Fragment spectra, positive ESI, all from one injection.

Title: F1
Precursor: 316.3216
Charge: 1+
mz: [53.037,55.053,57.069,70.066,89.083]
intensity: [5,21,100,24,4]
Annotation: [M+H]+ of C19H41NO2; a weak lead is 2-[2-hydroxyethyl(pentadecyl)amino]ethanol, CCCCCCCCCCCCCCCN(CCO)CCO or something close to it. RT = 2.2 min.
Chance of each structure for C19H41NO2 [M+H]+: 2-[2-hydroxyethyl(pentadecyl)amino]ethanol, CCCCCCCCCCCCCCCN(CCO)CCO, p=54% | other, p=46%
Fragment ions: 53.037 C4H5+ | 55.053 C4H7+ | 57.069 C4H9+ | 70.066 C4H8N+

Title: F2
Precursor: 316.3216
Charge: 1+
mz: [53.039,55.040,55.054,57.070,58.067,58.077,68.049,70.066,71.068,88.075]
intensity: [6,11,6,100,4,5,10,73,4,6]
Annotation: [M+H]+ of C19H41NO2; a weak lead is 2-[2-hydroxyethyl(pentadecyl)amino]ethanol, CCCCCCCCCCCCCCCN(CCO)CCO or something close to it. Class: Organonitrogen compounds. RT = 2.3 min.
Chance of each structure for C19H41NO2 [M+H]+: 2-[2-hydroxyethyl(pentadecyl)amino]ethanol, CCCCCCCCCCCCCCCN(CCO)CCO, p=56% | other, p=44%
Fragment ions: 53.039 C4H5+ | 55.054 C4H7+ | 57.070 C4H9+ | 68.049 C4H6N+ | 70.066 C4H8N+ | 88.075 C4H10NO+

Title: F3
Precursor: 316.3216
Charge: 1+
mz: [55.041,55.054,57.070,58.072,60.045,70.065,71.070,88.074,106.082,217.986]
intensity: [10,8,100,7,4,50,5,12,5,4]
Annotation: [M+H]+ of C19H41NO2; a weak lead is 2-[2-hydroxyethyl(pentadecyl)amino]ethanol, CCCCCCCCCCCCCCCN(CCO)CCO or something close to it. RT = 2.3 min.
Chance of each structure for C19H41NO2 [M+H]+: 2-[2-hydroxyethyl(pentadecyl)amino]ethanol, CCCCCCCCCCCCCCCN(CCO)CCO, p=55% | other, p=45%
Fragment ions: 55.054 C4H7+ | 57.070 C4H9+ | 70.065 C4H8N+

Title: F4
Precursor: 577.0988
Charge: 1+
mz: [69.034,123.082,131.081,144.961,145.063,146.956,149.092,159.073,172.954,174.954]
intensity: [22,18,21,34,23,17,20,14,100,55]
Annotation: Best ion formula, uncertain: C27H24Cl2N4NaO5+. RT = 2.3 min.
Chance of each structure for C27H24Cl2N4O5 [M+Na]+: CN(C)c1ccc2c(c1)c(=O)n(-c1ccc(CC(NC(=O)c3c(Cl)cccc3Cl)C(=O)O)cc1)c(=O)n2C, p=44% | other, p=56%
Fragment ions: 69.034 C4H5O+ | 131.081 C5H11N2O2+ | 144.961 C6H3Cl2+ | 159.073 C4H12N2NaO3+

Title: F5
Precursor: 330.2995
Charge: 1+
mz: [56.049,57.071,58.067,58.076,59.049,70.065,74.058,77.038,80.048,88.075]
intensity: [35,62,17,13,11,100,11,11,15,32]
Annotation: Likely formula C19H39NO3 ([M+H]+, ion C19H40NO3+). RT = 2.3 min.
Fragment ions: 56.049 C3H6N+ | 57.071 C4H9+ | 59.049 C3H7O+ | 70.065 C4H8N+ | 77.038 C6H5+ | 80.048 C5H6N+ | 88.075 C4H10NO+

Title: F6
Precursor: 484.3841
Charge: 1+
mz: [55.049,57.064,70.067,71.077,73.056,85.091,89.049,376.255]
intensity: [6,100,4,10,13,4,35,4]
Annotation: Best ion formula, uncertain: C24H54NO8+. A better scan would help confirm this. Much of the strong signal is not assigned to this ion. RT = 2.3 min

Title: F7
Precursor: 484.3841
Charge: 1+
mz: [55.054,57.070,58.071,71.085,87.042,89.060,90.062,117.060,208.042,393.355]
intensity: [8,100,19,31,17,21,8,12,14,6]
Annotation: Likely formula C24H50O8 ([M+NH4]+, ion C24H54NO8+). Class: Organooxygen compounds. RT = 2.3 min.
Chance of each structure for C24H50O8 [M+NH4]+: CCCCCCCCCCOCCOCCOCCOCCOCCOCCOCCO, p=50% | CC(C)CCCCCCCOCCOCCOCCOCCOCCOCCOCCO, p=5% | CCCCCCCCOCCOCCOCCOCCOCCOCCOCCOCC, p=4% | other, p=41%
Fragment ions: 55.054 C4H7+ | 57.070 C4H9+ | 71.085 C5H11+ | 87.042 C4H7O2+ | 89.060 C4H9O2+

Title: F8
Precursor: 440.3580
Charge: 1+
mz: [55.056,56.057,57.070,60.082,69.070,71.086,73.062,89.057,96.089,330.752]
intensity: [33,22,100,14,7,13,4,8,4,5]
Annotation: [M+NH4]+ of C22H46O7; a weak lead is CCCCCCCCCCOCCOCCOCCOCCOCCOCCO or something close to it. A better scan would help confirm this. RT = 2.3 min.
Chance of each structure for C22H46O7 [M+NH4]+: CCCCCCCCCCOCCOCCOCCOCCOCCOCCO, p=65% | other, p=35%
Fragment ions: 57.070 C4H9+ | 69.070 C5H9+ | 71.086 C5H11+

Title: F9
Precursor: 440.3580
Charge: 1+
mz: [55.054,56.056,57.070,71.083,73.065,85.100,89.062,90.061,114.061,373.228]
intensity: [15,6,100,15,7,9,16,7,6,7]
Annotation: [M+NH4]+ of C22H46O7; a weak lead is CCCCCCCCCCOCCOCCOCCOCCOCCOCCO or something close to it. A better scan would help confirm this. RT = 2.3 min.
Chance of each structure for C22H46O7 [M+NH4]+: CCCCCCCCCCOCCOCCOCCOCCOCCOCCO, p=65% | other, p=35%
Fragment ions: 55.054 C4H7+ | 57.070 C4H9+ | 73.065 C4H9O+ | 85.100 C6H13+

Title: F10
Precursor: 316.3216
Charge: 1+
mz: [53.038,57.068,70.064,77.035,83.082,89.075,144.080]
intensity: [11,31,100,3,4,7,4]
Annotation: Ion formula C19H42NO2+; adduct and structure open. A better scan would help confirm this. RT = 2.3 min.
Fragment ions: 53.038 C4H5+ | 57.068 C4H9+

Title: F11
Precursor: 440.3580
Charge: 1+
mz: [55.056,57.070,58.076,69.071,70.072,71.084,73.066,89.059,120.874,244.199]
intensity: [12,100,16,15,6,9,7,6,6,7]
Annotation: [M+NH4]+ of C22H46O7; a weak lead is CCCCCCCCCCOCCOCCOCCOCCOCCOCCO or something close to it. A better scan would help confirm this. RT = 2.3 min.
Chance of each structure for C22H46O7 [M+NH4]+: CCCCCCCCCCOCCOCCOCCOCCOCCOCCO, p=65% | other, p=35%
Fragment ions: 57.070 C4H9+ | 69.071 C5H9+ | 71.084 C5H11+ | 89.059 C4H9O2+

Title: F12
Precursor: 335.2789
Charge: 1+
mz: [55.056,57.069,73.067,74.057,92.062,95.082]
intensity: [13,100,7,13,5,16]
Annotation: Likely formula C18H38O5 ([M+H]+, ion C18H39O5+). Class: Organooxygen compounds. A better scan would help confirm this. RT = 2.4 min.
Chance of each structure for C18H38O5 [M+H]+: 2-[2-[2-(2-decoxyethoxy)ethoxy]ethoxy]ethanol, CCCCCCCCCCOCCOCCOCCOCCO, p=42% | 2-[2-[2-[2-(3-methylnonoxy)ethoxy]ethoxy]ethoxy]ethanol, CCCCCCC(C)CCOCCOCCOCCOCCO, p=5% | other, p=53%
Fragment ions: 57.069 C4H9+

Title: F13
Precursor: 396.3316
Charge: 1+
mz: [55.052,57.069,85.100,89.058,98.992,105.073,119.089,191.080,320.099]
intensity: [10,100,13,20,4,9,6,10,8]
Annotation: Best ion formula, uncertain: C20H46NO6+. RT = 2.4 min.
Chance of each structure for C20H42O6 [M+NH4]+: 2-[2-[2-[2-(2-decoxyethoxy)ethoxy]ethoxy]ethoxy]ethanol, CCCCCCCCCCOCCOCCOCCOCCOCCO, p=16% | CCCCC(CC)CCCOCCOCCOCCOCCOCCO, p=6% | CCCCCCC(C)CCOCCOCCOCCOCCOCCO, p=4% | other, p=74%
Fragment ions: 57.069 C4H9+ | 85.100 C6H13+ | 89.058 C4H9O2+

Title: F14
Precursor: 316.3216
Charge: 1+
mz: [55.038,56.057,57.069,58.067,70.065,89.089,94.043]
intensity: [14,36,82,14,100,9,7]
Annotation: Ion formula C19H42NO2+; adduct and structure open. A better scan would help confirm this. RT = 2.4 min.
Chance of each structure for C19H41NO2 [M+H]+: 2-[2-hydroxyethyl(pentadecyl)amino]ethanol, CCCCCCCCCCCCCCCN(CCO)CCO, p=21% | other, p=79%
Fragment ions: 57.069 C4H9+ | 70.065 C4H8N+

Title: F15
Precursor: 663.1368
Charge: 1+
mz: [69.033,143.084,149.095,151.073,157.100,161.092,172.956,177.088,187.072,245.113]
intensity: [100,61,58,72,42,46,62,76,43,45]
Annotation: Candidate ion formulas, none certain: C24H32NaO20+ 0.15. RT = 2.4 min

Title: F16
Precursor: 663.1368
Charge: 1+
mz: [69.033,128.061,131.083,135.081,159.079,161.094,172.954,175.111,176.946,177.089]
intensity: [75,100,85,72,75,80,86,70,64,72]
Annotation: Not annotated. RT = 2.4 min

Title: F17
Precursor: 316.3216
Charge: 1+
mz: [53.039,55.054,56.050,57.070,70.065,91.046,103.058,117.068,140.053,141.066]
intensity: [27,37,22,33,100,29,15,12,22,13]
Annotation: Best ion formula, uncertain: C19H42NO2+. Class: Fatty Acyls. A better scan would help confirm this. RT = 2.4 min.
Fragment ions: 53.039 C4H5+ | 55.054 C4H7+ | 57.070 C4H9+

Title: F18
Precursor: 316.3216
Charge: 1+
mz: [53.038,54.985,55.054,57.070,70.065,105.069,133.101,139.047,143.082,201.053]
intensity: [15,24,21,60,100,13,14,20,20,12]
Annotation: Best ion formula, uncertain: C19H42NO2+. RT = 2.4 min.
Fragment ions: 53.038 C4H5+ | 55.054 C4H7+ | 57.070 C4H9+

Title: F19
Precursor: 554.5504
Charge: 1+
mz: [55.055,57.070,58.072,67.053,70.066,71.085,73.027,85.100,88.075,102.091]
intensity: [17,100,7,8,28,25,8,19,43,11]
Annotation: Best ion formula, uncertain: C35H72NO3+. RT = 2.4 min.
Fragment ions: 55.055 C4H7+ | 57.070 C4H9+ | 67.053 C5H7+ | 71.085 C5H11+ | 73.027 C3H5O2+ | 85.100 C6H13+

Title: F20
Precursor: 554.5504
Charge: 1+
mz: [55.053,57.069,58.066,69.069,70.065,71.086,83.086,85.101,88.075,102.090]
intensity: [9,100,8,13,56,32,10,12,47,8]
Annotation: Best ion formula, uncertain: C35H72NO3+. RT = 2.4 min.
Fragment ions: 55.053 C4H7+ | 57.069 C4H9+ | 69.069 C5H9+ | 71.086 C5H11+ | 83.086 C6H11+ | 85.101 C6H13+

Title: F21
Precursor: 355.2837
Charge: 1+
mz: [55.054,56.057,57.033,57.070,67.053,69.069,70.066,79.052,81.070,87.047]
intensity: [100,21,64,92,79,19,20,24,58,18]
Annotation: By mass alone: 70.066 C4H8N+, 69.069 C5H9+, 57.070 C4H9+, 57.033 C3H5O+, 55.054 C4H7+. Possible markers: 70.066 (proline immonium). RT = 2.4 min

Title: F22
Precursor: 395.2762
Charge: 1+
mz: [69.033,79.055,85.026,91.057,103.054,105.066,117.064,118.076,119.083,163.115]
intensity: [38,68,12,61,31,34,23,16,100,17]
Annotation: Best ion formula, uncertain: C23H39O5+. A better scan would help confirm this. Much of the strong signal is not assigned to this ion. RT = 2.4 min

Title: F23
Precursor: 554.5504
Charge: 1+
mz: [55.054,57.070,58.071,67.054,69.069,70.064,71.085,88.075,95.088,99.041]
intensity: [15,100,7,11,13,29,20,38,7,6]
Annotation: Best ion formula, uncertain: C35H72NO3+. RT = 2.4 min.
Fragment ions: 55.054 C4H7+ | 57.070 C4H9+ | 67.054 C5H7+ | 69.069 C5H9+ | 71.085 C5H11+

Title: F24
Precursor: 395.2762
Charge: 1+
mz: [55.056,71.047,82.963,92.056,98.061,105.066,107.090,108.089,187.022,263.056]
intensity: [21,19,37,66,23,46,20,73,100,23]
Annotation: Best ion formula, uncertain: C23H39O5+. A better scan would help confirm this. Much of the strong signal is not assigned to this ion. RT = 2.5 min

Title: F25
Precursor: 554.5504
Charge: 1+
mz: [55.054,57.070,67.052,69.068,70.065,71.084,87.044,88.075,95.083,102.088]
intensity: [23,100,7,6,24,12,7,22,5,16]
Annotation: Best ion formula, uncertain: C35H72NO3+. RT = 2.5 min.
Fragment ions: 55.054 C4H7+ | 57.070 C4H9+ | 71.084 C5H11+ | 87.044 C4H7O2+

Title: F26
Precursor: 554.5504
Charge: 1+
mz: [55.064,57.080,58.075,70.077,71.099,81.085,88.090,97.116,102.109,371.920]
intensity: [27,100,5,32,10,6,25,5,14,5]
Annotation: Best ion formula, uncertain: C35H72NO3+. A better scan would help confirm this. Much of the strong signal is not assigned to this ion. RT = 2.5 min

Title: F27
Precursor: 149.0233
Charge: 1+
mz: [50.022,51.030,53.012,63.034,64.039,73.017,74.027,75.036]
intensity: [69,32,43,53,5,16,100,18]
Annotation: Best ion formula, uncertain: C8H5O3+. Much of the strong signal is not assigned to this ion. RT = 2.5 min

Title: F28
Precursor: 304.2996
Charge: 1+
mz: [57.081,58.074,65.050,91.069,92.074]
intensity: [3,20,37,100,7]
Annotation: Ion formula C21H38N+; adduct and structure open. Much of the strong signal is not assigned to this ion. RT = 2.5 min

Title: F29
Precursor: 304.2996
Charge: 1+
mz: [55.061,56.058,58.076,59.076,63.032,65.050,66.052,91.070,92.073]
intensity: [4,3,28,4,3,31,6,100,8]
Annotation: Ion formula C21H38N+; adduct and structure open. Much of the strong signal is not assigned to this ion. RT = 2.5 min

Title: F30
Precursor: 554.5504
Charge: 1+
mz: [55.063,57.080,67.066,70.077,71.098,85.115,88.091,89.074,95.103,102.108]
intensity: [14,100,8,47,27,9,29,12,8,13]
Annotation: Best ion formula, uncertain: C35H72NO3+. A better scan would help confirm this. Much of the strong signal is not assigned to this ion. RT = 2.5 min

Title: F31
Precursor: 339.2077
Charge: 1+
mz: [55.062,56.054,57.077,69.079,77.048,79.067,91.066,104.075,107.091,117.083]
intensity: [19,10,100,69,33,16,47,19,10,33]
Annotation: Best ion formula, uncertain: C21H27N2O2+. A better scan would help confirm this. Much of the strong signal is not assigned to this ion. RT = 2.5 min

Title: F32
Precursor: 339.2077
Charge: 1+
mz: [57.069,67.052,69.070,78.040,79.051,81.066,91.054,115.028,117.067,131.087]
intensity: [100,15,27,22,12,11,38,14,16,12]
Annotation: Best ion formula, uncertain: C21H27N2O2+. A better scan would help confirm this. RT = 2.5 min.
Fragment ions: 57.069 C4H9+ | 69.070 C5H9+ | 91.054 C7H7+

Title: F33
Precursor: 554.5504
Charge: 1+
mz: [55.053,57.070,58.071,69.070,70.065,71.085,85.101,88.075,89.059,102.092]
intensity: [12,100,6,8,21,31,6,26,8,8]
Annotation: Best ion formula, uncertain: C35H72NO3+. RT = 2.5 min.
Fragment ions: 55.053 C4H7+ | 57.070 C4H9+ | 69.070 C5H9+ | 71.085 C5H11+ | 85.101 C6H13+

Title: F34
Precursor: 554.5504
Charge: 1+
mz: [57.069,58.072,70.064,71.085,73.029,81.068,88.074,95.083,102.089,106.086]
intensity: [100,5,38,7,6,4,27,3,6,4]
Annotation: Best ion formula, uncertain: C35H72NO3+. RT = 2.6 min.
Fragment ions: 57.069 C4H9+ | 71.085 C5H11+ | 73.029 C3H5O2+

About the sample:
Source: Antarctic bacteria
Instrument: Agilent QTOF
Medium: ES
Treatment: lipopolysaccharide (LPS)
Study: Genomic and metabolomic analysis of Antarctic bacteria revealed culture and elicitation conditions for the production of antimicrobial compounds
